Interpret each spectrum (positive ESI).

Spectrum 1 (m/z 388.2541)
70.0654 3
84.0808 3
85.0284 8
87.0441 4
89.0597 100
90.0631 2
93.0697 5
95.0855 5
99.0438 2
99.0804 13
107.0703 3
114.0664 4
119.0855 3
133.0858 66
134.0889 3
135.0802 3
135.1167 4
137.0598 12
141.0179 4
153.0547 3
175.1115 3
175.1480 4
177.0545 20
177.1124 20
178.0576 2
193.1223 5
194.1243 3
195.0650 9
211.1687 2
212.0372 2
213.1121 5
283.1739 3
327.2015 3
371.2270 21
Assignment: Likely Octaethylene glycol, OCCOCCOCCOCCOCCOCCOCCOCCO (C16H34O9, [M+NH4]+). Likely class: Organooxygen compounds. Confidence 0.88. Retention 2.5 min.
Candidates for C16H34O9 [M+NH4]+, with the chance of each: 0.88 Octaethylene glycol, OCCOCCOCCOCCOCCOCCOCCOCCO | 0.12 other
Annotated peaks: 85.0284 = C4H5O2+ | 87.0441 = C4H7O2+ | 89.0597 = C4H9O2+ | 93.0697 = C7H9+ | 95.0855 = C7H11+ | 99.0804 = C6H11O+ | 133.0858 = C6H13O3+ | 135.1167 = C10H15+ | 137.0598 = C8H9O2+ | 177.0545 = C10H9O3+ | 177.1124 = C8H17O4+ | 193.1223 = C12H17O2+ loss of C4H21NO7 | 195.0650 = C10H11O4+ loss of C6H27NO5 | 213.1121 = C11H17O4+ loss of C5H21NO5 | 371.2270 = C16H35O9+ loss of NH3

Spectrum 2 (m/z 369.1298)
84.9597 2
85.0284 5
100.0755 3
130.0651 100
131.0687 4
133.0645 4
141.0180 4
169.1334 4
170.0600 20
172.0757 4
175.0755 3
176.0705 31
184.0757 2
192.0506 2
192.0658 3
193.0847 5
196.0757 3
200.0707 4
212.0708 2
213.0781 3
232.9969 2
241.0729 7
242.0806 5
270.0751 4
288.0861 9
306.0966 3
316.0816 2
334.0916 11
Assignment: Ion C16H21N2O8+, likely [M+NH4]+ of C16H17NO8; structure open. Confidence 0.84. Retention 2.4 min.
Candidates for C16H17NO8 [M+NH4]+, with the chance of each: 0.11 O=C(O)Cc1cn(C2OC(C(=O)O)C(O)C(O)C2O)c2ccccc12 (in silico) | 0.89 other
Annotated peaks: 85.0284 = C4H5O2+ | 130.0651 = C9H8N+ | 141.0180 = C6H5O4+ | 170.0600 = C11H8NO+ loss of C5H13NO7 | 176.0705 = C10H10NO2+ loss of C6H11NO6 | 200.0707 = C12H10NO2+ loss of C4H11NO6 | 242.0806 = C14H12NO3+ loss of C2H9NO5 | 270.0751 = C15H12NO4+ loss of CH9NO4 | 288.0861 = C15H14NO5+ loss of CH7NO3 | 334.0916 = C16H16NO7+ loss of H2O + NH3

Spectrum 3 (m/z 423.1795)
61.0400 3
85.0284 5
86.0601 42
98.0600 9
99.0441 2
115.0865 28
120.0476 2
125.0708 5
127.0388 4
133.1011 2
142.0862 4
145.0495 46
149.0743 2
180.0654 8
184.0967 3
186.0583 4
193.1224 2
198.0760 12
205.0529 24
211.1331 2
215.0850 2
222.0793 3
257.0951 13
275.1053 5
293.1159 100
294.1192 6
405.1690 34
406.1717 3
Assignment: Tentatively CC(C)(CO)C(O)C(=O)NCCC(=O)NCCSC(=O)CC(O)CCC(=O)O (C17H30N2O8S, [M+H]+). Confidence 0.66. Retention 2.4 min.
Candidates for C17H30N2O8S [M+H]+, with the chance of each: 0.66 CC(C)(CO)C(O)C(=O)NCCC(=O)NCCSC(=O)CC(O)CCC(=O)O | 0.34 other
Annotated peaks: 85.0284 = C4H5O2+ | 86.0601 = C4H8NO+ | 98.0600 = C5H8NO+ | 115.0865 = C5H11N2O+ | 125.0708 = C6H9N2O+ | 127.0388 = C6H7O3+ | 145.0495 = C6H9O4+ | 180.0654 = C9H10NO3+ | 198.0760 = C9H12NO4+ | 205.0529 = C8H13O4S+ | 257.0951 = C11H17N2O3S+ loss of C6H14O5 | 275.1053 = C11H19N2O4S+ loss of C6H12O4 | 293.1159 = C11H21N2O5S+ loss of C6H10O3 | 405.1690 = C17H29N2O7S+ loss of H2O

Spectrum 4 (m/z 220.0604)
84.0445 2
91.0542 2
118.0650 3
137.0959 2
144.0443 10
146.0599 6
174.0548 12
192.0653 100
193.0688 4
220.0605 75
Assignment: Tentatively 4-hydroxy-8-methoxyquinoline-2-carboxylic acid, COc1cccc2c(O)cc(C(=O)O)nc12 (C11H9NO4, [M+H]+). Likely class: Quinolines and derivatives. Confidence 0.55. Retention 2.3 min.
Candidates for C11H9NO4 [M+H]+, with the chance of each: 0.55 4-hydroxy-8-methoxyquinoline-2-carboxylic acid, COc1cccc2c(O)cc(C(=O)O)nc12 | 0.45 other
Annotated peaks: 144.0443 = C9H6NO+ loss of C2H4O3 | 146.0599 = C9H8NO+ loss of C2H2O3 | 174.0548 = C10H8NO2+ loss of CH2O2 | 192.0653 = C10H10NO3+ loss of CO | 220.0605 = C11H10NO4+ (precursor)

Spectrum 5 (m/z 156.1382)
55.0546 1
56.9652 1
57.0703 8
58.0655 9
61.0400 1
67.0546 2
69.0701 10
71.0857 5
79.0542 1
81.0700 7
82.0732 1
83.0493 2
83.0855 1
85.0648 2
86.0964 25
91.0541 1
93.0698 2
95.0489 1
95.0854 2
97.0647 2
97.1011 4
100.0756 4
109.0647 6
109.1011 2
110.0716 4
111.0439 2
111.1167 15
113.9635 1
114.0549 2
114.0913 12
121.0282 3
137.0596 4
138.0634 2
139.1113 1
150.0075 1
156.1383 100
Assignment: Tentatively the lipid FA 9:1 amide (C9H17NO, [M+H]+). Confidence 0.64. Retention 2.3 min.
Annotated peaks: 55.0546 = C4H7+ loss of C5H11NO | 57.0703 = C4H9+ loss of C5H9NO | 58.0655 = C3H8N+ loss of C6H10O | 67.0546 = C5H7+ loss of C4H11NO | 69.0701 = C5H9+ loss of C4H9NO | 71.0857 = C5H11+ loss of C4H7NO | 79.0542 = C6H7+ loss of C3H11NO | 81.0700 = C6H9+ loss of C3H9NO | 83.0493 = C5H7O+ loss of C4H11N | 83.0855 = C6H11+ loss of C3H7NO | 85.0648 = C5H9O+ loss of C4H9N | 86.0964 = C5H12N+ loss of C4H6O | 93.0698 = C7H9+ loss of C2H9NO | 95.0854 = C7H11+ loss of C2H7NO | 97.0647 = C6H9O+ loss of C3H9N | 97.1011 = C7H13+ loss of C2H5NO | 100.0756 = C5H10NO+ loss of C4H8 | 109.1011 = C8H13+ loss of CH5NO | 111.1167 = C8H15+ loss of CH3NO | 114.0913 = C6H12NO+ loss of C3H6 | 139.1113 = C9H15O+ loss of NH3 | 156.1383 = C9H18NO+ (precursor)

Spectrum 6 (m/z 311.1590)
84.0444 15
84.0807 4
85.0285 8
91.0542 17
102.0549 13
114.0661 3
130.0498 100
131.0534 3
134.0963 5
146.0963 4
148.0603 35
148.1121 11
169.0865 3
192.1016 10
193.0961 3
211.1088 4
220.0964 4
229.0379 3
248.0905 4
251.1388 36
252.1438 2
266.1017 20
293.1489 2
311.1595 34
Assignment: Mass differences fit C2H7N to 266.1017, C2H4O2 to 251.1388. Formula candidates: C15H23N2O5+ 0.86. If right, neutral C15H22N2O5, [M+H]+. Assuming C15H23N2O5+: fragment formulas: 266.1017 C13H16NO5+, 251.1388 C13H19N2O3+, 211.1088 C10H15N2O3+, 192.1016 C11H14NO2+, 148.1121 C10H14N+, 148.0603 C5H10NO4+, 134.0963 C9H12N+, 130.0498 C5H8NO3+, 102.0549 C4H8NO2+, 91.0542 C7H7+, 85.0285 C4H5O2+, 84.0807 C5H10N+, 84.0444 C4H6NO+. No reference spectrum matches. Retention 2.3 min.

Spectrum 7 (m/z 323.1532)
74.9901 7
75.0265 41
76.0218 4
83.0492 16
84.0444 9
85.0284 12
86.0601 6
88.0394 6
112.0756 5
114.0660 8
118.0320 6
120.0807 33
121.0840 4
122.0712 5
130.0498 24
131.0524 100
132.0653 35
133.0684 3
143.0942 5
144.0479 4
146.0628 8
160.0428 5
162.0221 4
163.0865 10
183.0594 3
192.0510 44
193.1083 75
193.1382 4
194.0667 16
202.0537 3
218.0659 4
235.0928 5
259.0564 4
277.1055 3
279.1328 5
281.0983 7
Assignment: Low-mass fragments fit 120.0807 C8H10N+, 114.0660 C4H8N3O+, 112.0756 C6H10NO+, 88.0394 C3H6NO2+, 86.0601 C4H8NO+, 85.0284 C4H5O2+, 84.0444 C4H6NO+, 83.0492 C5H7O+. No confident formula. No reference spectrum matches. Retention 2.3 min.

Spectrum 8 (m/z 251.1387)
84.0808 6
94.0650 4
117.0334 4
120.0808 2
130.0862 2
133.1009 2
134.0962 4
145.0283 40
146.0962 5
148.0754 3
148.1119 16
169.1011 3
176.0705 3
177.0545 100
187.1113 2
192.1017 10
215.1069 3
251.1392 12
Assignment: Tentative composition C13H19N2O3+. Confidence 0.67. Retention 2.4 min.
Candidates for C13H18N2O3 [M+H]+, with the chance of each: 0.33 COc1cc(C=CC(=O)NCCCN)ccc1O | 0.67 other
Annotated peaks: 84.0808 = C5H10N+ loss of C8H9NO3 | 94.0650 = C6H8N+ loss of C7H11NO3 | 134.0962 = C9H12N+ loss of C4H7NO3 | 146.0962 = C10H12N+ loss of C3H7NO3 | 148.1119 = C10H14N+ loss of C3H5NO3 | 177.0545 = C10H9O3+ loss of C3H10N2 | 192.1017 = C11H14NO2+ loss of C2H5NO | 251.1392 = C13H19N2O3+ (precursor)

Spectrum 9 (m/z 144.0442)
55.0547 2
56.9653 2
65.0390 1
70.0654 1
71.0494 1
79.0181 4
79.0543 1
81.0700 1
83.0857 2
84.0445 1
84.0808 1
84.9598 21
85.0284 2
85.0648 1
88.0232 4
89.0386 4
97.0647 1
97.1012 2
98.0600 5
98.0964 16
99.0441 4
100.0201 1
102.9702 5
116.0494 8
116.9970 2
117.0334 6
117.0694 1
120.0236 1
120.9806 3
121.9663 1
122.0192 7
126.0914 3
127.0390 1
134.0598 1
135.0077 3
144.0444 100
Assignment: Tentative composition C9H6NO+. This scan alone may not settle the call. Retention 2.4 min.

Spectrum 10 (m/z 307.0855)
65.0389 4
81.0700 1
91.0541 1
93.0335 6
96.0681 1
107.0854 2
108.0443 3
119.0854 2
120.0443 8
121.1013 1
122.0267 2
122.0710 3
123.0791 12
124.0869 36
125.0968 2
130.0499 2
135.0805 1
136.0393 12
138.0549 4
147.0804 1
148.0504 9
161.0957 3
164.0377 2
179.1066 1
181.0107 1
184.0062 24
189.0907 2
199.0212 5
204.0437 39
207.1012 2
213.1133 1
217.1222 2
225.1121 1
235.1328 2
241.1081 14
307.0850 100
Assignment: Likely Cc1cc(C)nc(NS(=O)(=O)c2ccc(NC=O)cc2)n1 (C13H14N4O3S, [M+H]+). Likely class: Benzene and substituted derivatives. Confidence 0.71. Retention 2.4 min.
Candidates for C13H14N4O3S [M+H]+, with the chance of each: 0.71 Cc1cc(C)nc(NS(=O)(=O)c2ccc(NC=O)cc2)n1 | 0.29 other
Annotated peaks: 65.0389 = C5H5+ | 93.0335 = C6H5O+ | 107.0854 = C8H11+ | 108.0443 = C6H6NO+ loss of C7H9N3O2S | 119.0854 = C9H11+ loss of C4H4N4O3S | 120.0443 = C7H6NO+ loss of C6H9N3O2S | 122.0267 = C3H8NO2S+ loss of C10H7N3O | 122.0710 = C6H8N3+ loss of C7H7NO3S | 123.0791 = C6H9N3+• | 124.0869 = C6H10N3+ loss of C7H5NO3S | 130.0499 = C5H8NO3+ loss of C8H7N3S | 136.0393 = C7H6NO2+ loss of C6H9N3OS | 138.0549 = C7H8NO2+ loss of C6H7N3OS | 148.0504 = C7H6N3O+ loss of C6H9NO2S | 161.0957 = C11H13O+ loss of C2H2N4O2S | 164.0377 = C5H10NO3S+ loss of C8H5N3 | 184.0062 = C7H6NO3S+ loss of C6H9N3 | 204.0437 = C6H10N3O3S+ loss of C7H5N | 241.1081 = C13H13N4O+ loss of H2O2S | 307.0850 = C13H15N4O3S+ (precursor)

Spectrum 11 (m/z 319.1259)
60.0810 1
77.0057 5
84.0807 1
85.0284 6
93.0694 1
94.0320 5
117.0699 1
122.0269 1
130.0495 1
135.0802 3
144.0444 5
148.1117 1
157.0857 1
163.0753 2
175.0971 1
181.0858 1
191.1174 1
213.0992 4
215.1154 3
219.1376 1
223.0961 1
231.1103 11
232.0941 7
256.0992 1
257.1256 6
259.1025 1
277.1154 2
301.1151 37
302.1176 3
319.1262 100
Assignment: Ion C14H20N2NaO5+, likely [M+Na]+ of C14H20N2O5; structure open. Confidence 0.86. Retention 2.4 min.
Candidates for C14H20N2O5 [M+Na]+, with the chance of each: 0.13 CC(=O)NC(CCCCn1c(C=O)ccc1CO)C(=O)O (in silico) | 0.10 CC=CC1CC(C(=O)O)N2C(=O)CC(O)C(NC(C)=O)C12 | 0.77 other
Annotated peaks: 85.0284 = C4H5O2+ | 135.0802 = C9H11O+ loss of C5H9N2NaO4 | 144.0444 = C9H6NO+ loss of C5H14NNaO4 | 163.0753 = C10H11O2+ loss of C4H9N2NaO3 | 213.0992 = C11H14N2NaO+ loss of C3H6O4 | 215.1154 = C11H16N2NaO+ loss of C3H4O4 | 231.1103 = C11H16N2NaO2+ loss of C3H4O3 | 232.0941 = C11H15NNaO3+ loss of C3H5NO2 | 257.1256 = C13H18N2NaO2+ loss of CH2O3 | 277.1154 = C12H18N2NaO4+ loss of C2H2O | 301.1151 = C14H18N2NaO4+ loss of H2O | 319.1262 = C14H20N2NaO5+ (precursor)

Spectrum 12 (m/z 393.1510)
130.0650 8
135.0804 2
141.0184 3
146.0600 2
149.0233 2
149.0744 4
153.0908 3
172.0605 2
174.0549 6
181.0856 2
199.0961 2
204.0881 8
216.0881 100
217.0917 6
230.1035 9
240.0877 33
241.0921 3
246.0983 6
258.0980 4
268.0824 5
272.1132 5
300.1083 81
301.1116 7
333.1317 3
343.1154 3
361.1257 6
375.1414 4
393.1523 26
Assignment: Tentatively COC(=O)NC(C(=O)OC)C(O)Cc1c(C)nc2n(C)c3nc[nH]c3c(=O)n12 (C16H20N6O6, [M+H]+). Likely class: Carboxylic acids and derivatives. Confidence 0.66. Retention 2.4 min.
Candidates for C16H20N6O6 [M+H]+, with the chance of each: 0.66 COC(=O)NC(C(=O)OC)C(O)Cc1c(C)nc2n(C)c3nc[nH]c3c(=O)n12 | 0.03 COC(=O)NC(CC(O)c1c(C)nc2n(C)c3nc[nH]c3c(=O)n12)C(=O)OC (in silico) | 0.31 other
Annotated peaks: 130.0650 = C9H8N+ | 174.0549 = C10H8NO2+ | 204.0881 = C9H10N5O+ loss of C7H11NO5 | 216.0881 = C10H10N5O+ loss of C6H11NO5 | 230.1035 = C11H12N5O+ loss of C5H9NO5 | 300.1083 = C14H14N5O3+ loss of C2H7NO3 | 361.1257 = C15H17N6O5+ loss of CH4O | 375.1414 = C16H19N6O5+ loss of H2O | 393.1523 = C16H21N6O6+ (precursor)

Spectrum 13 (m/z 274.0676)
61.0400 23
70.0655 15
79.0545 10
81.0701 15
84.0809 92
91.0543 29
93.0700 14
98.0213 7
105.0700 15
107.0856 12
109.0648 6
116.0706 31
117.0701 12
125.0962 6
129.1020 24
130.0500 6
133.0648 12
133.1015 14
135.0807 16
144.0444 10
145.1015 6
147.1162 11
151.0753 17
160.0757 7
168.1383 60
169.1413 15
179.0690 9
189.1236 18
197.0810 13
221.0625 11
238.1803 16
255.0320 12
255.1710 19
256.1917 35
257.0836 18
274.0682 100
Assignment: Ion C12H13NNaO5+, likely [M+Na]+ of C12H13NO5; structure open. This scan alone may not settle the call. Confidence 0.74. Retention 2.4 min.
Annotated peaks: 70.0655 = C4H8N+ | 79.0545 = C6H7+ loss of C6H6NNaO5 | 81.0701 = C6H9+ loss of C6H4NNaO5 | 84.0809 = C5H10N+ loss of C7H3NaO5 | 91.0543 = C7H7+ loss of C5H6NNaO5 | 93.0700 = C7H9+ loss of C5H4NNaO5 | 98.0213 = C2H5NNaO2+ loss of C10H8O3 | 105.0700 = C8H9+ loss of C4H4NNaO5 | 107.0856 = C8H11+ loss of C4H2NNaO5 | 109.0648 = C7H9O+ loss of C5H4NNaO4 | 116.0706 = C5H10NO2+ loss of C7H3NaO3 | 117.0701 = C9H9+ loss of C3H4NNaO5 | 130.0500 = C5H8NO3+ loss of C7H5NaO2 | 133.0648 = C9H9O+ loss of C3H4NNaO4 | 133.1015 = C10H13+ loss of C2NNaO5 | 135.0807 = C9H11O+ loss of C3H2NNaO4 | 144.0444 = C9H6NO+ loss of C3H7NaO4 | 151.0753 = C9H11O2+ loss of C3H2NNaO3 | 160.0757 = C10H10NO+ loss of C2H3NaO4 | 197.0810 = C10H13O4+ loss of C2NNaO | 274.0682 = C12H13NNaO5+ (precursor)

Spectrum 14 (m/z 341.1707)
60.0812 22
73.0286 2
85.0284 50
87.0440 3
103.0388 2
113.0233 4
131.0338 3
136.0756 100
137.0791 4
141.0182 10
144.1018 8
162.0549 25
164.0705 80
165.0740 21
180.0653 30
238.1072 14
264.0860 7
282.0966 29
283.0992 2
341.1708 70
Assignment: Tentative composition C16H25N2O6+. Confidence 0.66. Retention 2.3 min.
Annotated peaks: 60.0812 = C3H10N+ | 85.0284 = C4H5O2+ | 136.0756 = C8H10NO+ | 141.0182 = C6H5O4+ | 144.1018 = C7H14NO2+ loss of C9H11NO4 | 162.0549 = C9H8NO2+ loss of C7H17NO4 | 164.0705 = C9H10NO2+ loss of C7H15NO4 | 180.0653 = C9H10NO3+ loss of C7H15NO3 | 238.1072 = C12H16NO4+ loss of C4H9NO2 | 264.0860 = C13H14NO5+ loss of C3H11NO | 282.0966 = C13H16NO6+ loss of C3H9N | 341.1708 = C16H25N2O6+ (precursor)

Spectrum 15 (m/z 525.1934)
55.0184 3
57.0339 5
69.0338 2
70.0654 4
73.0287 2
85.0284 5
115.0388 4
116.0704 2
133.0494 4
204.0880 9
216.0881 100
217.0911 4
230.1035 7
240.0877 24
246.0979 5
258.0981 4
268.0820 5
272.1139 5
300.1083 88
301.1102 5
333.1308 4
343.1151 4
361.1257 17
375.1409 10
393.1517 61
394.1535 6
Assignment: Tentatively COC(=O)NC(C(=O)OC)C(O)Cc1c(C)nc2n(C)c3c(ncn3C3OC(CO)C(O)C3O)c(=O)n12 (C21H28N6O10, [M+H]+). Likely class: Purine nucleosides. Confidence 0.59. Retention 2.4 min.
Candidates for C21H28N6O10 [M+H]+, with the chance of each: 0.59 COC(=O)NC(C(=O)OC)C(O)Cc1c(C)nc2n(C)c3c(ncn3C3OC(CO)C(O)C3O)c(=O)n12 | 0.41 other
Annotated peaks: 57.0339 = C3H5O+ | 85.0284 = C4H5O2+ | 133.0494 = C5H9O4+ | 204.0880 = C9H10N5O+ | 216.0881 = C10H10N5O+ | 230.1035 = C11H12N5O+ | 393.1517 = C16H21N6O6+ loss of C5H8O4

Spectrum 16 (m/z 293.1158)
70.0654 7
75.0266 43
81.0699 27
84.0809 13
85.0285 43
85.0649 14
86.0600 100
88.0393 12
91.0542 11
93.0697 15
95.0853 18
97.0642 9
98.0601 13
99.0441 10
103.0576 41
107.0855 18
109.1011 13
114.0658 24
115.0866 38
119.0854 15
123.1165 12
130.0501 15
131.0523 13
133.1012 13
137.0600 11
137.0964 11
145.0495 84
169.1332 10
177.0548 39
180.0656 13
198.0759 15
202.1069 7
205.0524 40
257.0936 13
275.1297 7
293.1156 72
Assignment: Formula candidates: C11H21N2O5S+ 0.59. If right, neutral C11H20N2O5S, [M+H]+. Assuming C11H21N2O5S+: main product ions: 205.0524 C8H13O4S+, 202.1069 C9H16NO4+, 198.0759 C9H12NO4+, 180.0656 C9H10NO3+, 177.0548 C10H9O3+, 169.1332 C9H17N2O+, 145.0495 C6H9O4+, 137.0964 C9H13O+, 137.0600 C8H9O2+, 133.1012 C10H13+, 131.0523 C6H11OS+, 130.0501 C5H8NO3+, 123.1165 C9H15+, 119.0854 C9H11+, 115.0866 C5H11N2O+, 109.1011 C8H13+, 107.0855 C8H11+, 103.0576 C5H11S+, 99.0441 C5H7O2+, 98.0601 C5H8NO+, 97.0642 C6H9O+, 95.0853 C7H11+, 93.0697 C7H9+, 91.0542 C7H7+, 88.0393 C3H6NO2+, 86.0600 C4H8NO+, 85.0649 C5H9O+, 85.0285 C4H5O2+, 84.0809 C5H10N+, 81.0699 C6H9+, 75.0266 C3H7S+, 70.0654 C4H8N+. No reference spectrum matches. Retention 2.4 min.

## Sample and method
Sample origin: Homo sapiens
MS platform: Q Exactive
Method: C18 RP-UHPLC, positive mode, Q Exactive
Material: urine
Study: IIN - Seed Urine Data
MassIVE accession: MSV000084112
